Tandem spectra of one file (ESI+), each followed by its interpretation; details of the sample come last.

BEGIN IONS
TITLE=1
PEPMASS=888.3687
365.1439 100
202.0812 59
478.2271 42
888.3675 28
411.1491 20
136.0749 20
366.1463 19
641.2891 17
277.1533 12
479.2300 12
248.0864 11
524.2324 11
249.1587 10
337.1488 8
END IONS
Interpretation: C39H54N9O15+; most likely C39H53N9O15 as [M+H]+. No structure assigned. Retention time: 3.1 min.
Possible structures for C39H53N9O15 [M+H]+ (probability): CC(C)CC(NC(=O)C(Cc1ccc(O)cc1)NC(=O)C(CC(N)=O)NC(=O)C(N)CO)C(=O)NC(Cc1ccc(O)cc1)C(=O)NC(CC(=O)O)C(=O)NC(CC(N)=O)C(=O)O (in silico) (0.15); other (0.85)
Peak formulas, by exact mass: m/z 136.0749 C8H10NO+; m/z 888.3675 precursor

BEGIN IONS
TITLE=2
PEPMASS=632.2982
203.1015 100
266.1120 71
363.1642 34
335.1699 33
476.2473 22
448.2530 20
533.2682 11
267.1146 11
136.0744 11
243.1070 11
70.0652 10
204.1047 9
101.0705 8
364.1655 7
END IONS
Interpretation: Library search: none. No confident formula. Low-mass fragments fit 101.0705 C4H9N2O+, 70.0652 C4H8N+. Retention time: 3.1 min.

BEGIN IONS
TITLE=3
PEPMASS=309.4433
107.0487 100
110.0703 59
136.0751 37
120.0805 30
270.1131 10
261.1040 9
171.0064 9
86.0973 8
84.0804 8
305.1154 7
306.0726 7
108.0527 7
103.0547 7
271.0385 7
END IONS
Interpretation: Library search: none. No confident formula. Low-mass fragments fit 86.0973 C5H12N+, 84.0804 C5H10N+. Retention time: 3.1 min.

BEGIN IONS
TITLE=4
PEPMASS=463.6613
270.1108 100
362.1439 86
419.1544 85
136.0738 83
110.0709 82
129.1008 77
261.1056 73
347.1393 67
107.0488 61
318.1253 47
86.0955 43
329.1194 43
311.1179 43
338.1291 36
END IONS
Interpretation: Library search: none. No confident formula. Low-mass fragments fit 86.0955 C5H12N+. Possible markers: 86.0955 (leucine or isoleucine immonium). Retention time: 3.1 min.

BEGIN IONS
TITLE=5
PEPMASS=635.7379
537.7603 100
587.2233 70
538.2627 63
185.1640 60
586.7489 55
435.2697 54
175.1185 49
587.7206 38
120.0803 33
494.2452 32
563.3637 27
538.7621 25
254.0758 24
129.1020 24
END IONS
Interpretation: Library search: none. No confident formula. Neutral losses: H3PO4 to 537.7603. Retention time: 3.2 min.

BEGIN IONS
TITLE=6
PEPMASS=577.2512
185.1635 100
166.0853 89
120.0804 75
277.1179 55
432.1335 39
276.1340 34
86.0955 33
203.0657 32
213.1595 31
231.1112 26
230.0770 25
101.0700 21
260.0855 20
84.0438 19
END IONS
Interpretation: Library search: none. No confident formula. Low-mass fragments fit 101.0700 C4H9N2O+, 86.0955 C5H12N+. Possible markers: 86.0955 (leucine or isoleucine immonium). Retention time: 3.2 min.

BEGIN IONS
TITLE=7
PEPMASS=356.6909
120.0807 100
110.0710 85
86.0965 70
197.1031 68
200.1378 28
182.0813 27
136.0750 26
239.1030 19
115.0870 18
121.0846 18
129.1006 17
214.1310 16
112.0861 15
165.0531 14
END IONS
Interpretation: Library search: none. No confident formula. Low-mass fragments fit 115.0870 C5H11N2O+, 86.0965 C5H12N+. Possible markers: 86.0965 (leucine or isoleucine immonium). Retention time: 3.2 min.

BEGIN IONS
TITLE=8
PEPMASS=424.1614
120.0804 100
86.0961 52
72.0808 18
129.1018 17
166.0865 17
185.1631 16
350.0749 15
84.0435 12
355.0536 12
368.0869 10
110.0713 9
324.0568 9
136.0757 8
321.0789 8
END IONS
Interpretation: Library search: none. No confident formula. Low-mass fragments fit 86.0961 C5H12N+, 72.0808 C4H10N+. Possible markers: 86.0961 (leucine or isoleucine immonium). Retention time: 3.2 min.

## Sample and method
Organism or sample type: Homo sapiens
Acquired on: maXis
Preparation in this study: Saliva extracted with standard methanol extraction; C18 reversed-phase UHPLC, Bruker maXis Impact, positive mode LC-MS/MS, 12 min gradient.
Sample: time: time point 5; extract: methanol; material: saliva
Project: SEED - Saliva Metabolomics
